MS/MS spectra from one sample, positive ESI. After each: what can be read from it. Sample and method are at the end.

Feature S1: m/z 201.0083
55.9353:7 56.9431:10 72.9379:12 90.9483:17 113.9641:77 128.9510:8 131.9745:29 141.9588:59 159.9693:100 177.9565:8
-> Likely inorganic or metal-containing ion. RT 13 s.

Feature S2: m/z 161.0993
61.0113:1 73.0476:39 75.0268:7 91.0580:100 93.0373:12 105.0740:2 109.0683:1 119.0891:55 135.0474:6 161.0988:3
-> No confident formula. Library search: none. RT 3 s.

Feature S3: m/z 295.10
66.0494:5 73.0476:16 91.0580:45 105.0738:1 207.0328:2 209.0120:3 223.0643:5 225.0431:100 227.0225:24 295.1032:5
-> Likely siloxane background ion. RT 9 s.

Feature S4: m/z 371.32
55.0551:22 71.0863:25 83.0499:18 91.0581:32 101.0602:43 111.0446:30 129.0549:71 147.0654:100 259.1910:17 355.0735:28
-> Small ions: 147.0654 C6H11O4+, 129.0549 C6H9O3+, 111.0446 C6H7O2+, 101.0602 C5H9O2+. No confident formula. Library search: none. RT 1 s.

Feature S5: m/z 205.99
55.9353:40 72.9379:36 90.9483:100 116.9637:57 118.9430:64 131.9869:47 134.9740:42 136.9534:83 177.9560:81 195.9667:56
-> Likely inorganic or metal-containing ion. RT 13 s.

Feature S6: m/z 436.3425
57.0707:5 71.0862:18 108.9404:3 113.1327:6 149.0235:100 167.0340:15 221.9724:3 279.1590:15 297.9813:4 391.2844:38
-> Small ions: 113.1327 C8H17+. No confident formula. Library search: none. RT 14 s.

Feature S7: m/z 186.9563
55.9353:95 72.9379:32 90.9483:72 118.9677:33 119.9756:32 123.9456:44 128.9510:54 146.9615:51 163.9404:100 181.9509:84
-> Likely inorganic or metal-containing ion. RT 14 s.

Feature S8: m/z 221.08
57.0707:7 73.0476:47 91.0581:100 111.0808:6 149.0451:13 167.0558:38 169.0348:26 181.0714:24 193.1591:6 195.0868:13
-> Small ions: 111.0808 C7H11O+. No confident formula. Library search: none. RT 11 s.

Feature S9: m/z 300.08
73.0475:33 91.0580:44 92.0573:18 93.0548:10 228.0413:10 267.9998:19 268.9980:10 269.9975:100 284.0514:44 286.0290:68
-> Small ions: 93.0548 C3H9O3+. No confident formula. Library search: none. RT 1 s.

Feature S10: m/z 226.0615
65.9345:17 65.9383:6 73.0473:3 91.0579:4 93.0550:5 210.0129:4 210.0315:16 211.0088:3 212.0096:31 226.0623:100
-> No confident formula. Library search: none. RT 6 s.

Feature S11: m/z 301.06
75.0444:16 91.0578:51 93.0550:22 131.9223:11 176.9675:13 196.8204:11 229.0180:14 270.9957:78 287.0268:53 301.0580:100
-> Likely inorganic or metal-containing ion. A better scan would help confirm this. RT 2 s.

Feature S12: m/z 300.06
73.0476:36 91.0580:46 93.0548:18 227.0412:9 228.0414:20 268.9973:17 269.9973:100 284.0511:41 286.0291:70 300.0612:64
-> Small ions: 93.0548 C3H9O3+. No confident formula. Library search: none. RT 4 s.

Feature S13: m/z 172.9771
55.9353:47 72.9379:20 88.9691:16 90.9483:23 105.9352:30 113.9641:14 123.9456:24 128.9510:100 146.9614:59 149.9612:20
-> Likely inorganic or metal-containing ion. RT 13 s.

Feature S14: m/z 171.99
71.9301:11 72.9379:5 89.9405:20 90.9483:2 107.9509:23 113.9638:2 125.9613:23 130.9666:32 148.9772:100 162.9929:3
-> Likely inorganic or metal-containing ion. RT 14 s.

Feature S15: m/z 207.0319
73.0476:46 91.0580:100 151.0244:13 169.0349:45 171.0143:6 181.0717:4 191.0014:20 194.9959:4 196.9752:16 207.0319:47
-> Likely metal adduct ion. RT 10 s.

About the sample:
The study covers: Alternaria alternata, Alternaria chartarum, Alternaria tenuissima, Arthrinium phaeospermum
Mass spectrometer: Q Exactive Plus
Preparation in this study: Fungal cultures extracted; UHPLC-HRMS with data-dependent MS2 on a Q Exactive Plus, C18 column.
Method: UHPLC-HRMS ddMS2 C18 Q Exactive Plus
Study: environmental fungi dataset 01
MassIVE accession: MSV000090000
